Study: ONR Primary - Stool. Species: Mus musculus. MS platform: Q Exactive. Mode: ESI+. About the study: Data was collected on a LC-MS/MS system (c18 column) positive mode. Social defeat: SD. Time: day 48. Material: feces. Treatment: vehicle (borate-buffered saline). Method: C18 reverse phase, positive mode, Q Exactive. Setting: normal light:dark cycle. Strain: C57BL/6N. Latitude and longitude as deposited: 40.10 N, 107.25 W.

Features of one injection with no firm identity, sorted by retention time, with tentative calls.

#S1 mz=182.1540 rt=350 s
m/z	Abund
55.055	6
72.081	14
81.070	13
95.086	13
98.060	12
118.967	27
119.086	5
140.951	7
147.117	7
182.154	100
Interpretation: C11H20NO+; most likely C11H19NO as [M+H]+. No structure assigned.
Assigned peaks: 182.154 = C11H20NO+ precursor; 147.117 = C11H15+; 119.086 = C9H11+; 98.060 = C5H8NO+; 95.086 = C7H11+; 81.070 = C6H9+; 72.081 = C4H10N+; 55.055 = C4H7+

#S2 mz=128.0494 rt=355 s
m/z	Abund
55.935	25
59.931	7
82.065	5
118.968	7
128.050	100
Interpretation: Ion formula probably C9H6N+. This ion alone may not settle the call.

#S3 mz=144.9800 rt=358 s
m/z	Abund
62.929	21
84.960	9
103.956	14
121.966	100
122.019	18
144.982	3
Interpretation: Reads as inorganic or metal-containing ion.

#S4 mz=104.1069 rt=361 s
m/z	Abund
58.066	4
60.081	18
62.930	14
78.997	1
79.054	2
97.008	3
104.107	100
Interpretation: [M]+ of C5H14NO; best candidate, uncertain: Choline, C[N+](C)(C)CCO. Likely class: Organonitrogen compounds.
Chance of each structure for C5H14NO [M]+: Choline, C[N+](C)(C)CCO (57%); not listed (43%)
Assigned peaks: 104.107 = C5H14NO+ precursor; 60.081 = C3H10N+; 58.066 = C3H8N+

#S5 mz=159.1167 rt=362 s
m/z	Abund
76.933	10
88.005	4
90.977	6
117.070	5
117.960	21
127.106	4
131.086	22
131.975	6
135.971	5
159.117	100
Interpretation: Ion formula C12H15+; adduct and structure open. A better scan would help confirm this.

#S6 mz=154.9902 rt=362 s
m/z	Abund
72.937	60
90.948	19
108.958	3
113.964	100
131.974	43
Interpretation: Reads as inorganic or metal-containing ion.

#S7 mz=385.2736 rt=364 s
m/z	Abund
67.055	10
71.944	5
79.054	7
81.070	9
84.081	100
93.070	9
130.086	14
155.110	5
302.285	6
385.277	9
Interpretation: Fragments with one fitting formula: 130.086 C6H12NO2+, 93.070 C7H9+, 84.081 C5H10N+, 81.070 C6H9+, 79.054 C6H7+, 67.055 C5H7+. Commonly read as 84.081 (lysine or pipecolate immonium), though other structures fit. No formula scored well. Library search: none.

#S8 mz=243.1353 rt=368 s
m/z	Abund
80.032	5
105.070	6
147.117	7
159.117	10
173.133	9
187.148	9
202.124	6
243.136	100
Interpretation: C14H20NaO2+; most likely C14H20O2 as [M+Na]+. No structure assigned.
Chance of each structure for C14H20O2 [M+Na]+: 2-Phenylethyl hexanoate, CCCCCC(=O)OCCc1ccccc1 (16%); 1,5-Epoxy-nor-ketoguaia-11-ene, C=C(C)C1CCC(=O)C23CCC(C)C2(C1)O3 (3%); not listed (81%)
Assigned peaks: 243.136 = C14H20NaO2+ precursor; 173.133 = C13H17+; 159.117 = C12H15+; 147.117 = C11H15+; 105.070 = C8H9+

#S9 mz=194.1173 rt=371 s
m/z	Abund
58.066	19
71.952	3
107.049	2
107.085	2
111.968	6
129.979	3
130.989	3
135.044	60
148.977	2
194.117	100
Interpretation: [M]+ of C11H16NO2; best candidate, uncertain: (4-carboxyphenyl)methyl-trimethylazanium, C[N+](C)(C)Cc1ccc(C(=O)O)cc1.
Chance of each structure for C11H16NO2 [M]+: (4-carboxyphenyl)methyl-trimethylazanium, C[N+](C)(C)Cc1ccc(C(=O)O)cc1 (56%); (3-carboxyphenyl)methyl-trimethylazanium, C[N+](C)(C)Cc1cccc(C(=O)O)c1 (6%); not listed (38%)
Assigned peaks: 194.117 = C11H16NO2+ precursor; 135.044 = C8H7O2+; 58.066 = C3H8N+

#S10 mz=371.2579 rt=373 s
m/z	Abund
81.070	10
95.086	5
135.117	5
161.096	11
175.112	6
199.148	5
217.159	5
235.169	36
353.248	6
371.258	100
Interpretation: Likely 3-oxochola-4,6-dien-24-oate, CC(CCC(=O)O)C1CCC2C3C=CC4=CC(=O)CCC4(C)C3CCC12C (C24H34O3, [M+H]+). Likely class: Steroids and steroid derivatives.
Chance of each structure for C24H34O3 [M+H]+: 3-oxochola-4,6-dien-24-oate, CC(CCC(=O)O)C1CCC2C3C=CC4=CC(=O)CCC4(C)C3CCC12C (84%); not listed (16%)
Assigned peaks: 371.258 = C24H35O3+ precursor; 353.248 = C24H33O2+; 235.169 = C15H23O2+; 217.159 = C15H21O+; 199.148 = C15H19+; 175.112 = C12H15O+; 161.096 = C11H13O+; 135.117 = C10H15+; 95.086 = C7H11+; 81.070 = C6H9+

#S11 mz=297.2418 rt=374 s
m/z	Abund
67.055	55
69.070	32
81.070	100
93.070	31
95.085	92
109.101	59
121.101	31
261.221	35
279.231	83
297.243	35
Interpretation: Tentatively the lipid FA 18:1;O2 (C18H34O4, [M+H-H2O]+).
Assigned peaks: 297.243 = C18H33O3+ precursor; 279.231 = C18H31O2+; 261.221 = C18H29O+; 121.101 = C9H13+; 109.101 = C8H13+; 95.085 = C7H11+; 93.070 = C7H9+; 81.070 = C6H9+; 69.070 = C5H9+; 67.055 = C5H7+

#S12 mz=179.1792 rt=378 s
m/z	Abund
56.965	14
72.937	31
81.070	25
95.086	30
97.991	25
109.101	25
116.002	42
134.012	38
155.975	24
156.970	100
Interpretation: Ion formula C13H23+; adduct and structure open. A better scan would help confirm this. Much of the strong signal is not assigned to this ion.

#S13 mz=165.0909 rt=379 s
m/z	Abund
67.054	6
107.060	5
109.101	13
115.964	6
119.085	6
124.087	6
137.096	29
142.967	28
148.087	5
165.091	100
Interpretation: [M+H]+ of C10H12O2; best candidate, uncertain: Duroquinone, CC1=C(C)C(=O)C(C)=C(C)C1=O.
Chance of each structure for C10H12O2 [M+H]+: Duroquinone, CC1=C(C)C(=O)C(C)=C(C)C1=O (63%); CC1=C2CCC(C)C=C2OC1=O (4%); not listed (33%)
Assigned peaks: 165.091 = C10H13O2+ precursor; 137.096 = C9H13O+; 119.085 = C9H11+; 109.101 = C8H13+; 67.054 = C5H7+

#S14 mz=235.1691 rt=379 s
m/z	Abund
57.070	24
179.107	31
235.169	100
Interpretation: Likely 3,5-Ditert-butyl-4-hydroxybenzaldehyde, CC(C)(C)c1cc(C=O)cc(C(C)(C)C)c1O (C15H22O2, [M+H]+).
Chance of each structure for C15H22O2 [M+H]+: 3,5-Ditert-butyl-4-hydroxybenzaldehyde, CC(C)(C)c1cc(C=O)cc(C(C)(C)C)c1O (75%); 3,5-Di-tert-butylsalicylaldehyde, CC(C)(C)c1cc(C=O)c(O)c(C(C)(C)C)c1 (18%); not listed (7%)
Assigned peaks: 235.169 = C15H23O2+ precursor; 179.107 = C11H15O2+ (*c1cc(C=O)cc(C(C)(C)C)c1O); 57.070 = C4H9+ (*C(C)(C)C)

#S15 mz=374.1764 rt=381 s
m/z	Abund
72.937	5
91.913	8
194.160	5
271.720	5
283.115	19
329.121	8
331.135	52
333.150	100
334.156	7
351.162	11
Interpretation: Reads as metal adduct ion.
